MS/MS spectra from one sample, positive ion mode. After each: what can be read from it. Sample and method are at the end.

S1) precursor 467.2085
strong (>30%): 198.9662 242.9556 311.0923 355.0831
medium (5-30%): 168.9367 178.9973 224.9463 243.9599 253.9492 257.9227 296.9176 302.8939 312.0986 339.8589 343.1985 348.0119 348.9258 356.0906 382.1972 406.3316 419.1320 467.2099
Candidate ion formulas, none certain: C19H35N2O9S+, score 0.11. Elutes at 6.6 min.

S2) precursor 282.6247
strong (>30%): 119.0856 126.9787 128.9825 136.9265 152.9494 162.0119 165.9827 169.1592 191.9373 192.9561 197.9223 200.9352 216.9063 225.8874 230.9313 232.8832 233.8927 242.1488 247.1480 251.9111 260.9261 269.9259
Likely inorganic or metal-containing ion. Confidence 0.65. Elutes at 6.1 min.

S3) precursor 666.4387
strong (>30%): 184.0750 [C5H15NO4P+]
medium (5-30%): 123.1175 [C9H15+] 165.1069 177.1117 185.0791 186.0760 217.1203 236.1474 241.1433 [C13H21O4+] 312.8881 396.9190 430.2507 475.3081 507.8058 522.2540 532.8268 567.7673 581.7709 628.7215 663.4565 664.4915 666.4404 [C33H65NO10P+ (precursor)]
C33H65NO10P+; most likely C33H64NO10P as [M+H]+. No structure assigned. Confidence 0.81. Elutes at 6.9 min.

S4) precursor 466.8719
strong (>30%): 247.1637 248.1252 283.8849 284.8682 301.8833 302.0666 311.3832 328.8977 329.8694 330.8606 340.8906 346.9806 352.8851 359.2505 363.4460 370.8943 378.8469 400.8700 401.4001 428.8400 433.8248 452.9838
Likely inorganic or metal-containing ion. Confidence 0.65. Elutes at 5.4 min.

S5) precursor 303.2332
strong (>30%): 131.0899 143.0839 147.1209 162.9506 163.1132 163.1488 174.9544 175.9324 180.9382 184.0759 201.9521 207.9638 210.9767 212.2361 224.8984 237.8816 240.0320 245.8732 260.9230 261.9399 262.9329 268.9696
No annotation. Elutes at 6.5 min.

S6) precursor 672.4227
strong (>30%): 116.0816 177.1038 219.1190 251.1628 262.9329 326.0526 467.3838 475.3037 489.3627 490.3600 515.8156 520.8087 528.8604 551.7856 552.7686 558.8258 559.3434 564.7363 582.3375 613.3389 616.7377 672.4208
Ion formula probably C33H64NNaO9P+. This ion alone may not settle the call. Elutes at 7.4 min.

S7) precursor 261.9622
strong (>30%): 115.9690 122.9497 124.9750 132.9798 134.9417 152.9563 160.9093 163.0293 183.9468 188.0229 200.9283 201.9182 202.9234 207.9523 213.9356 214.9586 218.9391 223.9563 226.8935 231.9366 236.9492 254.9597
Likely inorganic or metal-containing ion. Confidence 0.65. Elutes at 4.8 min.

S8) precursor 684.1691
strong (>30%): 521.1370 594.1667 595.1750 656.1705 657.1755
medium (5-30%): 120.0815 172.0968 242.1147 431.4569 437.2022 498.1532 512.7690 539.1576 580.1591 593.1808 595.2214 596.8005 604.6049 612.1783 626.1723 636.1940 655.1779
Mass differences fit CO to 656.1705. Elutes at 5.6 min.

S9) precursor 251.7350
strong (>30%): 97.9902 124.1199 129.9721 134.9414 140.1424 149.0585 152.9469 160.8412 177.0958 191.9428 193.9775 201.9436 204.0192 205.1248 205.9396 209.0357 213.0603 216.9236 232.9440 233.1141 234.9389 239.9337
Likely inorganic or metal-containing ion. Confidence 0.65. Elutes at 4.7 min.

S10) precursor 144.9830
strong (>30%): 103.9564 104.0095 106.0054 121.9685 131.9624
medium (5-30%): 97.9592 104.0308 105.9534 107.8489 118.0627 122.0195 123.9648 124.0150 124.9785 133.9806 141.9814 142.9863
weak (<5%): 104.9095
Likely inorganic or metal-containing ion. Confidence 0.65. Elutes at 7.1 min.

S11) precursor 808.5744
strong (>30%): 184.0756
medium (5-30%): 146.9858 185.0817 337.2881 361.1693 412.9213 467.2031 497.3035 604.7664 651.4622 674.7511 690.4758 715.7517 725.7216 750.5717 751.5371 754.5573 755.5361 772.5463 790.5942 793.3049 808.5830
C42H83NO11P+; most likely C42H82NO11P as [M+H]+. No structure assigned. Elutes at 7.3 min.

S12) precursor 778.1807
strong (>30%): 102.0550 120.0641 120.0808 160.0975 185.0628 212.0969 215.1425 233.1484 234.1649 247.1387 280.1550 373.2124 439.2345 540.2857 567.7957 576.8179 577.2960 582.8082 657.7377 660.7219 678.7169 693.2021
Unassigned. Elutes at 4.6 min.

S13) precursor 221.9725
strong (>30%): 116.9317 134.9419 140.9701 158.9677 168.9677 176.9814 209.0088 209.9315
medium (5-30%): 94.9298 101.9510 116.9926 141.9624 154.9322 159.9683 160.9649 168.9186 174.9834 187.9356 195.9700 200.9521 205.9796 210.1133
Likely inorganic or metal-containing ion. Confidence 0.65. Elutes at 4.8 min.

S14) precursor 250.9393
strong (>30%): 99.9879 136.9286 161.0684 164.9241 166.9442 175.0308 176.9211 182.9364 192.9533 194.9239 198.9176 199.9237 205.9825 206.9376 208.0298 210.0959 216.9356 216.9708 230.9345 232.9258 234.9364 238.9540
Likely inorganic or metal-containing ion. Confidence 0.65. Elutes at 7.3 min.

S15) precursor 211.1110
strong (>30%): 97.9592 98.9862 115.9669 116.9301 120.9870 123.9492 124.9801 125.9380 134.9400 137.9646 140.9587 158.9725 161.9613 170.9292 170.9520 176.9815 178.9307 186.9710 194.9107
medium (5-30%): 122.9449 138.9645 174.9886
Ion formula probably C8H20O4P+. Much of the strong signal is not assigned to this ion. Elutes at 6.1 min.

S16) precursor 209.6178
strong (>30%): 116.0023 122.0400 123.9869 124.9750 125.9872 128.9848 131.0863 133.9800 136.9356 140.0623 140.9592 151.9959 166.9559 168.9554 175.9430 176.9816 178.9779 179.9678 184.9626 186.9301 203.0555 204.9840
Likely inorganic or metal-containing ion. Confidence 0.65. Elutes at 6.4 min.

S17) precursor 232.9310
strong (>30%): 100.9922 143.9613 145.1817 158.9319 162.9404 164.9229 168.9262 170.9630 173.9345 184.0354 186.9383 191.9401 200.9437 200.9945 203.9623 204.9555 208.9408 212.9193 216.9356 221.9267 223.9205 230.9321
Likely inorganic or metal-containing ion. Confidence 0.65. Elutes at 6.3 min.

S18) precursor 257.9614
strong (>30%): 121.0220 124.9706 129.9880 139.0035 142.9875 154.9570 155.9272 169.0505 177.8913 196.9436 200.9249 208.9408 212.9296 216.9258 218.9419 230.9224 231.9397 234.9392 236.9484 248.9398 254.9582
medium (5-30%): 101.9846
Likely inorganic or metal-containing ion. Confidence 0.65. Elutes at 4.8 min.

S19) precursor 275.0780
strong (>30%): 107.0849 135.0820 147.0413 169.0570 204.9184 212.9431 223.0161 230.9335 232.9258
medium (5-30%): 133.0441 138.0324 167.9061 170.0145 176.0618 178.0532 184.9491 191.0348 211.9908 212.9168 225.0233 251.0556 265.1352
No confident match or formula. Elutes at 5.7 min.

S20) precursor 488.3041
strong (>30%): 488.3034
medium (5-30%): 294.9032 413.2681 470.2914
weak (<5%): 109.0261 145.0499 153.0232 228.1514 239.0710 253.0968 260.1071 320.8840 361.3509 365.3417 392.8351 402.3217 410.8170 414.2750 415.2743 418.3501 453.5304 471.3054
Mass differences fit H2O to 470.2914. Elutes at 4.7 min.

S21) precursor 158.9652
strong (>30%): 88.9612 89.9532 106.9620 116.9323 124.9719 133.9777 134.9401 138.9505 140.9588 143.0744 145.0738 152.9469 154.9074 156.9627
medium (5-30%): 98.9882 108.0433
Likely inorganic or metal-containing ion. Confidence 0.65. Elutes at 5.3 min.

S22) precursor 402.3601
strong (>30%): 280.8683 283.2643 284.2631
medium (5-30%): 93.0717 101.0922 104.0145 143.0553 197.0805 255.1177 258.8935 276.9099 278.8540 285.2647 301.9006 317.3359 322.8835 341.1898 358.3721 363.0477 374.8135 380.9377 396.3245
Ion formula probably C23H48NO4+. Much of the strong signal is not assigned to this ion. Elutes at 6.5 min.

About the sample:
Source: Homo sapiens
Instrument: maXis
Preparation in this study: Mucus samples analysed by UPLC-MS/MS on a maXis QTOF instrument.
Material: sinus mucus
Dataset: CF sinusitis samples
